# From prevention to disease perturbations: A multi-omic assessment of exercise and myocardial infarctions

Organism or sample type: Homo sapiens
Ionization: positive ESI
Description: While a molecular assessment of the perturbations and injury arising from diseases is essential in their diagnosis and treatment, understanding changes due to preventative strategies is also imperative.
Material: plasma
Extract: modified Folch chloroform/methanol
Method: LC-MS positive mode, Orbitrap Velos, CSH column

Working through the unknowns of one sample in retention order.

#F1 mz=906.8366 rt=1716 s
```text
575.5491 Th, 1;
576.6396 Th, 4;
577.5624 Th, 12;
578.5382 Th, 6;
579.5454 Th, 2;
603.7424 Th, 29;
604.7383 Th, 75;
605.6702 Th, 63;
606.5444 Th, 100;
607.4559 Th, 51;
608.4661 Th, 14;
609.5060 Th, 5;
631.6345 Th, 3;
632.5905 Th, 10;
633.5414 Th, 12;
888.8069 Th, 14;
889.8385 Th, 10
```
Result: Ion formula probably C57H110NO6+. What was isolated is the M+2 isotope of that ion.

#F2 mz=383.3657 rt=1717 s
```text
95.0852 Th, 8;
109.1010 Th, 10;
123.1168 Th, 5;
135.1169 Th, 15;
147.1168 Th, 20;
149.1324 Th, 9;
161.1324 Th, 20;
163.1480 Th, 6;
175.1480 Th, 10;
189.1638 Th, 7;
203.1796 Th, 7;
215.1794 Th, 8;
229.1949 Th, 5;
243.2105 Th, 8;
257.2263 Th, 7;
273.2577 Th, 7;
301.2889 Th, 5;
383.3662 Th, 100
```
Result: Ion formula C28H47+; adduct and structure open.
Peak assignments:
95.0852 = C7H11+
109.1010 = C8H13+
123.1168 = C9H15+
135.1169 = C10H15+
147.1168 = C11H15+
149.1324 = C11H17+
161.1324 = C12H17+
163.1480 = C12H19+
175.1480 = C13H19+
189.1638 = C14H21+
203.1796 = C15H23+
215.1794 = C16H23+
229.1949 = C17H25+
243.2105 = C18H27+
257.2263 = C19H29+
273.2577 = C20H33+
301.2889 = C22H37+ (loss of C6H10)
383.3662 = C28H47+ precursor
Possible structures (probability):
30% Campesterol, CC(C)C(C)CCC(C)C1CCC2C3CC=C4CC(O)CCC4(C)C3CCC12C as [M+H-H2O]+
4% 6alpha-hydroxycampestanol, CC(C)C(C)CCC(C)C1CCC2C3CC(O)C4CC(O)CCC4(C)C3CCC12C as [M+H-2H2O]+
66% other

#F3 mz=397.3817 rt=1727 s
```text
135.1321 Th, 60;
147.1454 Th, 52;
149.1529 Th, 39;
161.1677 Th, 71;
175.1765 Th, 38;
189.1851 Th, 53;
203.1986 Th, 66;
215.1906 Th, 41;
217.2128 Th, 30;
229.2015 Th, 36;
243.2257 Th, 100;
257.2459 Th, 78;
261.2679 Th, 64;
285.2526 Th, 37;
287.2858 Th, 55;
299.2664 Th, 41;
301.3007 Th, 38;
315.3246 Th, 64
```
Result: Ion formula probably C29H49+. This scan alone may not settle the call. Some main peaks are unassigned, so the spectrum may be mixed.

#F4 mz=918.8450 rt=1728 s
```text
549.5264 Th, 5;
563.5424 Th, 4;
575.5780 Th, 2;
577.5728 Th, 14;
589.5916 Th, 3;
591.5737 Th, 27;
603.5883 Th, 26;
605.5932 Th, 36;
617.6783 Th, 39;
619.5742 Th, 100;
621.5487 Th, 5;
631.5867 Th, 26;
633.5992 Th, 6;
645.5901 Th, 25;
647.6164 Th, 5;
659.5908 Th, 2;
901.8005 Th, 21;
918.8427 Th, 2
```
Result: Ion formula C58H112NO6+; adduct and structure open.

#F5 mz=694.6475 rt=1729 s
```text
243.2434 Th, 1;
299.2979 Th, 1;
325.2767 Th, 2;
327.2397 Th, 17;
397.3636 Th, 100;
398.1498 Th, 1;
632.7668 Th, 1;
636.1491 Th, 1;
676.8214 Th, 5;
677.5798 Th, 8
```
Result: Ion formula probably C47H84NO2+. Some main peaks are unassigned, so the spectrum may be mixed.

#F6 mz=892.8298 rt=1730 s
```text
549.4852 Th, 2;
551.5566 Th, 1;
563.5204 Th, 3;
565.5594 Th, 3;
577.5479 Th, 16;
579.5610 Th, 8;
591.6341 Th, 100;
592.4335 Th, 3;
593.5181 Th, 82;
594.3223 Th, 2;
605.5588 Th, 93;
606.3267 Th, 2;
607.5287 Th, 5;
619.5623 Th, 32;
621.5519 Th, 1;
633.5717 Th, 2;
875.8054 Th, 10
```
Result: Ion formula C56H110NO6+; adduct and structure open.

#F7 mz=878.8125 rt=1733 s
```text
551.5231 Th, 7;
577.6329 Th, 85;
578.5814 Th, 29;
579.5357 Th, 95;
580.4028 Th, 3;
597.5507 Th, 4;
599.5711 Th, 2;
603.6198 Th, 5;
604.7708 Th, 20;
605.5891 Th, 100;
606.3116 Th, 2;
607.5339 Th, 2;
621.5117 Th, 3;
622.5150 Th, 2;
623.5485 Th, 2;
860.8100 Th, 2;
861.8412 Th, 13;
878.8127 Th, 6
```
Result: Ion formula C55H108NO6+; adduct and structure open. This scan alone may not settle the call.

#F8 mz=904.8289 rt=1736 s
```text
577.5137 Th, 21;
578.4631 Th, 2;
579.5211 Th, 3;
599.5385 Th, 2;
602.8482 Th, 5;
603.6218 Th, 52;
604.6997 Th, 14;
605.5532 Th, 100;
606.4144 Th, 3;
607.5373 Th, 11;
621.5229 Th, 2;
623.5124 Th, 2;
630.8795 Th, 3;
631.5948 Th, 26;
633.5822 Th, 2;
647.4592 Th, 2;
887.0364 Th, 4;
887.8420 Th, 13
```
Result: Ion formula C57H110NO6+; adduct and structure open.

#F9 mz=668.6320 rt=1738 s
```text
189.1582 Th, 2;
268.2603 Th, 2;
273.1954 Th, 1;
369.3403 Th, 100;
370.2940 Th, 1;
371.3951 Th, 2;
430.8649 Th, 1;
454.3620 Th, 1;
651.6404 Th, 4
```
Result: Ion formula probably C45H82NO2+.
Peak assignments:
369.3403 = C26H43N+•

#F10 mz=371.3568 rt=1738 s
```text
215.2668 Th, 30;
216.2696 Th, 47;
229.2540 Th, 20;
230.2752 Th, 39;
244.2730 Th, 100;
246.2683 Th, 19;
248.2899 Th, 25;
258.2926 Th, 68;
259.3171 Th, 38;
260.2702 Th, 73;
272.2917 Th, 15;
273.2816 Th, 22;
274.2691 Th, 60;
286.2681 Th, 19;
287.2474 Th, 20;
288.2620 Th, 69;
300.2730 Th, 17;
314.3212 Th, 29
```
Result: Ion formula probably C27H45+. What was isolated is the M+2 isotope of that ion.

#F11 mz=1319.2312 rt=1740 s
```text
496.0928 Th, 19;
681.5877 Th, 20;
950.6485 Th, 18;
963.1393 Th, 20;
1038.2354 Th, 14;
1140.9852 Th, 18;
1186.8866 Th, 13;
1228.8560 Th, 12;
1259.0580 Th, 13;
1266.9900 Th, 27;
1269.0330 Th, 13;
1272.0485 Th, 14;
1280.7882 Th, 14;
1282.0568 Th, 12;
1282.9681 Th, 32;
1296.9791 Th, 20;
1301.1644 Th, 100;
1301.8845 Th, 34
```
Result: Ion formula probably C90H160NO4+. This ion alone may not settle the call.

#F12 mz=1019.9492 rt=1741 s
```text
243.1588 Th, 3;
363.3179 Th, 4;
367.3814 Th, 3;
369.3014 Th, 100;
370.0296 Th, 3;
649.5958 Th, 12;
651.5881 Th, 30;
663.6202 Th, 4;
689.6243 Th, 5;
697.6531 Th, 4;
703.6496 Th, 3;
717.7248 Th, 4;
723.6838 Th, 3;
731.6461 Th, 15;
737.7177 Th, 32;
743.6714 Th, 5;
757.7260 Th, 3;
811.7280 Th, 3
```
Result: Ion formula probably C72H123O2+. This scan alone may not settle the call. Some main peaks are unassigned, so the spectrum may be mixed.

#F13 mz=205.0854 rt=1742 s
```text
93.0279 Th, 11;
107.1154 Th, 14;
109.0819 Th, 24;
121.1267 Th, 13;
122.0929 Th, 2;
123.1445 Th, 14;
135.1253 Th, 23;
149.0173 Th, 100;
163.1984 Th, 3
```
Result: Ion formula C12H13O3+; adduct and structure open. This scan alone may not settle the call. Some main peaks are unassigned, so the spectrum may be mixed.

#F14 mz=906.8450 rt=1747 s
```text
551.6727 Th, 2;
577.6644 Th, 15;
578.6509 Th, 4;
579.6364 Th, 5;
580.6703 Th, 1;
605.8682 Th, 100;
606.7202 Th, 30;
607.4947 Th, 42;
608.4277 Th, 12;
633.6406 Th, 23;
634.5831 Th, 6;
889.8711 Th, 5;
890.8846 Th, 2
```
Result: Ion formula probably C57H112NO6+. Some main peaks are unassigned, so the spectrum may be mixed.

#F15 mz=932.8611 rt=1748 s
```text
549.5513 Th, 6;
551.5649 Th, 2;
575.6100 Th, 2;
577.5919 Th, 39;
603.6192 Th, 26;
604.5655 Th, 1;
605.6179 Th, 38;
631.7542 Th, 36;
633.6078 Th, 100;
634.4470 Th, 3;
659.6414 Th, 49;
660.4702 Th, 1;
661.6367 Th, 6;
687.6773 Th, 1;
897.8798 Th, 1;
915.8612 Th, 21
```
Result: Ion formula C59H114NO6+; adduct and structure open.
